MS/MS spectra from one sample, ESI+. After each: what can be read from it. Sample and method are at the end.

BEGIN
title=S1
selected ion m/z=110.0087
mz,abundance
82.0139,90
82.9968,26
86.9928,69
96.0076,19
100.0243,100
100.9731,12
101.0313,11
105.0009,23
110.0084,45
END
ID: Likely magnesium adduct ion: MgC3H4NO2+. Confidence 0.79. RT = 12 s

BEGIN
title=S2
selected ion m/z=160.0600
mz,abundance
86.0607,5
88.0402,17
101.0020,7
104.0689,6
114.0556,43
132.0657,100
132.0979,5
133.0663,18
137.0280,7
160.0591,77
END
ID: Likely formula C6H9NO4 ([M+H]+, ion C6H10NO4+). A better scan would help confirm this. Confidence 0.81. RT = 20 s.
Assigned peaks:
86.0607: C4H8NO+ (C2H2O3 lost)
132.0657: C5H10NO3+ (CO lost)
160.0591: C6H10NO4+ precursor
Ranked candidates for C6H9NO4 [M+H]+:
methyl 3-formyloxy-2-methyliminopropanoate, CN=C(COC=O)C(=O)OC, p=0.07
6-methyl-5-oxomorpholine-3-carboxylic acid, CC1OCC(C(=O)O)NC1=O, p=0.07
3-formyl-1,3-oxazinane-2-carboxylic acid, O=CN1CCCOC1C(=O)O, p=0.04
something else, p=0.82

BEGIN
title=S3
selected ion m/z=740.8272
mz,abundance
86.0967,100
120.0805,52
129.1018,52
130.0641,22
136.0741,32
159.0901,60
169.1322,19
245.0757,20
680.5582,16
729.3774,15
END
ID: By mass alone: 130.0641 C9H8N+, 120.0805 C8H10N+, 86.0967 C5H12N+. RT = 215 s

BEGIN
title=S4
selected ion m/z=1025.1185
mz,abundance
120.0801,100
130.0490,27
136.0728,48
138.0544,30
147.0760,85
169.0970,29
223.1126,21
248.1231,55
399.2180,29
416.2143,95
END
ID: By mass alone: 130.0490 C5H8NO3+, 120.0801 C8H10N+. RT = 227 s

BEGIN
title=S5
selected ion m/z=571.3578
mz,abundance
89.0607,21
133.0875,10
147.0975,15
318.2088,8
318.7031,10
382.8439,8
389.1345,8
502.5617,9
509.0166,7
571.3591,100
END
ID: No confident match or formula. RT = 238 s

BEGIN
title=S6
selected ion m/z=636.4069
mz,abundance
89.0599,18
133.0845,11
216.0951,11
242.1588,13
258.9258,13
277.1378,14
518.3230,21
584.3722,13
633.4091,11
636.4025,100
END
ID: By mass alone: 89.0599 C4H9O2+. RT = 258 s

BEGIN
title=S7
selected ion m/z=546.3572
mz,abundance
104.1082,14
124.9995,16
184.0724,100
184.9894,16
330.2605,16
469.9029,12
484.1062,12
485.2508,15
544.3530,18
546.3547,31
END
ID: Ion formula probably C28H53NO7P+. Class: Glycerophospholipids. Confidence 0.56. RT = 263 s.
Assigned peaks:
124.9995: C2H6O4P+
184.0724: C5H15NO4P+
330.2605: C18H36NO4+

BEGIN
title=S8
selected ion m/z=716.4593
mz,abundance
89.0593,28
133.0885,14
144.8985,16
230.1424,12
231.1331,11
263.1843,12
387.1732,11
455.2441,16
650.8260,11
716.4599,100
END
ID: By mass alone: 89.0593 C4H9O2+. RT = 271 s

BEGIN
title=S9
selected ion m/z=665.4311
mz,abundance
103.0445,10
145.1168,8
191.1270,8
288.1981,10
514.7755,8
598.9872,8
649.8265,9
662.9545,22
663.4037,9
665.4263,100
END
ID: Not annotated. RT = 278 s

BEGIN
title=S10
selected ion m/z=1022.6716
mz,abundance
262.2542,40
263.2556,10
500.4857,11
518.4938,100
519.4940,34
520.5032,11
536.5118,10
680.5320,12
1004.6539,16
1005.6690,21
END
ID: Ion formula probably C52H92N7O13+. Class: Peptidomimetics. Confidence 0.55. RT = 339 s.
Assigned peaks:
500.4857: C28H62N5O2+
518.4938: C34H64NO2+
1004.6539: C52H90N7O12+ (H2O lost)
1005.6690: C52H91N7O12+•

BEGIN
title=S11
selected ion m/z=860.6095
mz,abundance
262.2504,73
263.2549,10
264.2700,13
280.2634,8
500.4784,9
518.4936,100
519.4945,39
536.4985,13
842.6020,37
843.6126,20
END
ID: Tentatively the lipid Hex2Cer 34:2;O2 (C46H85NO13, [M+H]+). Confidence 0.57. RT = 349 s.
Assigned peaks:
262.2504: C18H32N+
280.2634: C18H34NO+
500.4784: C34H62NO+
518.4936: C34H64NO2+
536.4985: C34H66NO3+

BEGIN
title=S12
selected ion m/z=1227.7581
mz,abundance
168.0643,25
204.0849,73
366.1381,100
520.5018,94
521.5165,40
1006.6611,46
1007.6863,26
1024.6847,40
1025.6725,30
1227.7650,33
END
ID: Likely formula C60H110N2O23 ([M+H]+, ion C60H111N2O23+). Confidence 0.74. RT = 349 s.
Assigned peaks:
168.0643: C8H10NO3+
204.0849: C8H14NO5+
366.1381: C14H24NO10+
1006.6611: C52H96NO17+
1007.6863: C53H99O17+
1227.7650: C60H111N2O23+ precursor
Ranked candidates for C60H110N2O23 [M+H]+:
Gb4Cer d18:1/16:0, CCCCCCCCCCCCCC=CC(O)C(COC1OC(CO)C(OC2OC(CO)C(OC3OC(CO)C(O)C(OC4OC(CO)C(O)C(O)C4NC(C)=O)C3O)C(O)C2O)C(O)C1O)NC(=O)CCCCCCCCCCCCCCC, p=0.21
GA1 d18:1/16:0, CCCCCCCCCCCCCC=CC(O)C(COC1OC(CO)C(OC2OC(CO)C(OC3OC(CO)C(O)C(OC4OC(CO)C(O)C(O)C4O)C3NC(C)=O)C(O)C2O)C(O)C1O)NC(=O)CCCCCCCCCCCCCCC, p=0.09
iGb4Cer d18:1/16:0, CCCCCCCCCCCCCC=CC(O)C(COC1OC(CO)C(OC2OC(CO)C(O)C(OC3OC(CO)C(O)C(OC4OC(CO)C(O)C(O)C4NC(C)=O)C3O)C2O)C(O)C1O)NC(=O)CCCCCCCCCCCCCCC, p=0.05
CCCCCCCCCCCCCC=CC(O)C(COC1OC(CO)C(OC2OC(COC3OC(CO)C(O)C(O)C3NC(C)=O)C(O)C(OC3OC(CO)C(O)C(O)C3O)C2O)C(O)C1O)NC(=O)CCCCCCCCCCCCCCC, p=0.04
GA1 d18:0/28:5, CCCCCCC=CCCCCCCCC(=O)NC(COC1OC(CO)C(OC2OC(CO)C(OC3OC(CO)C(O)C(OC4OC(CO)C(O)C(O)C4O)C3NC(C)=O)C(O)C2O)C(O)C1O)C(O)CCCCCCCCCCCCCCC, p=0.04
something else, p=0.57

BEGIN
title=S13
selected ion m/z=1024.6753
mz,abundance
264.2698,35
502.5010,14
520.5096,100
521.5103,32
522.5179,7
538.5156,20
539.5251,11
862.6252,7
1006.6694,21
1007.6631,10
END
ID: Composition C52H98NO18+; not identified further. A better scan would help confirm this. Much of the strong signal is not assigned to this ion. RT = 355 s

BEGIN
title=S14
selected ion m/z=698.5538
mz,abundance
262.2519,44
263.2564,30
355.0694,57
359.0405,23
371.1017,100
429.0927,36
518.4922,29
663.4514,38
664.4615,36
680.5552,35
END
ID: Precursor loses C6H12O6 to 518.4922. RT = 363 s

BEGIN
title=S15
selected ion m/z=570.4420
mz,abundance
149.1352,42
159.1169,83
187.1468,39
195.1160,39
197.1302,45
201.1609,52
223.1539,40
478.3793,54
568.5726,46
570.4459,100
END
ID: By mass alone: 159.1169 C12H15+. RT = 367 s

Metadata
Source: Homo sapiens
MS platform: maXis
Data set: DrugMetabolism
Repository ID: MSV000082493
